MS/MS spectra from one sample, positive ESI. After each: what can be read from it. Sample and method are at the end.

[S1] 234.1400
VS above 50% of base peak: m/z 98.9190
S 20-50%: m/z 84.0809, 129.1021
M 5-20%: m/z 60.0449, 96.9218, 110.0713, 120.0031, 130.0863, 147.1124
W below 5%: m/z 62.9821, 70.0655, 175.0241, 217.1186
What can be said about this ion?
Low-mass fragments fit 129.1021 C6H13N2O+. tR 0.2 min.

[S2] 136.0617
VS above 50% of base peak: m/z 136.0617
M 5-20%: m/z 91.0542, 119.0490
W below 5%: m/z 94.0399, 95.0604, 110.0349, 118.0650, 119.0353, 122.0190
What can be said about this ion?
The ion is C5H6N5+. tR 0.3 min.

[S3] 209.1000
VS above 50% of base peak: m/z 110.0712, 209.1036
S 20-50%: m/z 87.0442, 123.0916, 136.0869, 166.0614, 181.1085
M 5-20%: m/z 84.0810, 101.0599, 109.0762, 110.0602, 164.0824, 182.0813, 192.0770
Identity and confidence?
Low-mass fragments fit 136.0869 C7H10N3+, 110.0712 C5H8N3+, 110.0602 C6H8NO+. Possible markers: 110.0712 (histidine immonium). tR 0.4 min.

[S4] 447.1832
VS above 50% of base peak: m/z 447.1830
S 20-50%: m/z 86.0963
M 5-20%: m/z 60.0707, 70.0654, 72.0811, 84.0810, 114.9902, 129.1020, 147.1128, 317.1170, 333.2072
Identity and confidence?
Low-mass fragments fit 147.1128 C6H15N2O2+, 86.0963 C5H12N+, 72.0811 C4H10N+. Possible markers: 86.0963 (leucine or isoleucine immonium). tR 0.5 min.

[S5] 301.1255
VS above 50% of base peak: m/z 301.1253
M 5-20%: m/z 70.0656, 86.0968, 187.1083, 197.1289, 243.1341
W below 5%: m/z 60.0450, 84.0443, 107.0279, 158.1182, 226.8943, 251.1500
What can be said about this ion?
Low-mass fragments fit 86.0968 C5H12N+, 70.0656 C4H8N+, 60.0450 C2H6NO+. Possible markers: 86.0968 (leucine or isoleucine immonium), 70.0656 (proline immonium). tR 0.7 min.

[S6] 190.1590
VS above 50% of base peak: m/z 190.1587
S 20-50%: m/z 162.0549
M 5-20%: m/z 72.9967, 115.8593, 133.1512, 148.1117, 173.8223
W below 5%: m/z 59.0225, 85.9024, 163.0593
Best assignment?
Neutral losses: C3H6 to 148.1117. Low-mass fragments fit 148.1117 C10H14N+. tR 1.2 min.

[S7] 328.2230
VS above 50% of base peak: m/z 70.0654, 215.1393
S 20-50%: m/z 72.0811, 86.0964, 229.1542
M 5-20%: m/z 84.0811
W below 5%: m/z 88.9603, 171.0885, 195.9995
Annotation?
Tentatively CCC(C)C(NC(=O)C1CCCN1C(=O)C(N)C(C)C)C(=O)O or a related isomer (C16H29N3O4, [M+H]+). tR 2.2 min.
Candidates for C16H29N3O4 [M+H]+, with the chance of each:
Ile-Pro-Val, CCC(C)C(N)C(=O)N1CCCC1C(=O)NC(C(=O)O)C(C)C: 28%
Leu-Pro-Val, CC(C)CC(N)C(=O)N1CCCC1C(=O)NC(C(=O)O)C(C)C: 10%
CCC(C)C(NC(=O)C1CCCN1C(=O)C(N)C(C)C)C(=O)O: 3%
none of these: 59%

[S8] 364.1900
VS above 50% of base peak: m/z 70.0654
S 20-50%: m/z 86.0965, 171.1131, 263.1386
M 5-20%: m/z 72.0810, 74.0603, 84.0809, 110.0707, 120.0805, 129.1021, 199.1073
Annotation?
Candidate ion formulas, none certain: C15H30N3O5S+ (100% of fragment height). If right, neutral C15H29N3O5S, [M+H]+. Low-mass fragments fit 120.0805 C8H10N+, 86.0965 C5H12N+, 70.0654 C4H8N+. Possible markers: 86.0965 (leucine or isoleucine immonium), 70.0654 (proline immonium). tR 2.3 min.

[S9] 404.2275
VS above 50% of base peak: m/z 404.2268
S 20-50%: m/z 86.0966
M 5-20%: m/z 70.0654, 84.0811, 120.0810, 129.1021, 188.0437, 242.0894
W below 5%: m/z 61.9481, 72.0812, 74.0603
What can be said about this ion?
Low-mass fragments fit 120.0810 C8H10N+, 86.0966 C5H12N+, 70.0654 C4H8N+. Possible markers: 120.0810 (phenylalanine immonium), 86.0966 (leucine or isoleucine immonium), 70.0654 (proline immonium). tR 2.4 min.

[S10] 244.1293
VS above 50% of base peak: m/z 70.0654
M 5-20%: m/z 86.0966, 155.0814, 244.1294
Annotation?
Tentatively Pro-Gly-Ala, CC(NC(=O)CNC(=O)C1CCCN1)C(=O)O or a related isomer (C10H17N3O4, [M+H]+). Likely class: Carboxylic acids and derivatives. tR 3.1 min.
Candidates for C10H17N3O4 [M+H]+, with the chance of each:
Pro-Gly-Ala, CC(NC(=O)CNC(=O)C1CCCN1)C(=O)O: 28%
none of these: 72%

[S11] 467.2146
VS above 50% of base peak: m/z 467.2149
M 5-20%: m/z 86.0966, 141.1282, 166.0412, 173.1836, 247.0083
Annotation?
Tentatively JBIR-94, COc1cc(CCC(=O)NCCCCNC(=O)CCc2ccc(O)c(OC)c2)ccc1O (C24H32N2O6, [M+Na]+). Another ion of the same compound would help confirm this. tR 3.4 min.

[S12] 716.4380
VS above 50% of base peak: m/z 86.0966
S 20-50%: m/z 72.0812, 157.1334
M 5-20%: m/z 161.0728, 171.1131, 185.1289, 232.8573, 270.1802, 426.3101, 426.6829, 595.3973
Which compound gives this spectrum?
Low-mass fragments fit 157.1334 C8H17N2O+, 86.0966 C5H12N+, 72.0812 C4H10N+. Possible markers: 86.0966 (leucine or isoleucine immonium). tR 3.8 min.

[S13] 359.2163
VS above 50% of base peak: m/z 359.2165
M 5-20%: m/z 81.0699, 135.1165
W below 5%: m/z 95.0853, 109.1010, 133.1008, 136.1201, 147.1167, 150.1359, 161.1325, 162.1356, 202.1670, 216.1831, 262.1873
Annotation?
Candidate ion formulas, none certain: C17H31N2O6+ (80% of fragment height). Low-mass fragments fit 135.1165 C10H15+, 109.1010 C8H13+, 81.0699 C6H9+. tR 5.3 min.

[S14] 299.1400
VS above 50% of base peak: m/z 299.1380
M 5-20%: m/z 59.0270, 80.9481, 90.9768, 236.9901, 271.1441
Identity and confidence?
Ion formula probably C17H19N2O3+. This scan alone may not settle the call. tR 8.8 min.

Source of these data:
Organism: Rattus
MS platform: Q Exactive
Preparation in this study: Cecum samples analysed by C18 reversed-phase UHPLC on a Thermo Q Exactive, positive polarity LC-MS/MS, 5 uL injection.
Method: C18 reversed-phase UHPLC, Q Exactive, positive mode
Material: cecum
Data set: SEED - Rat Cecum
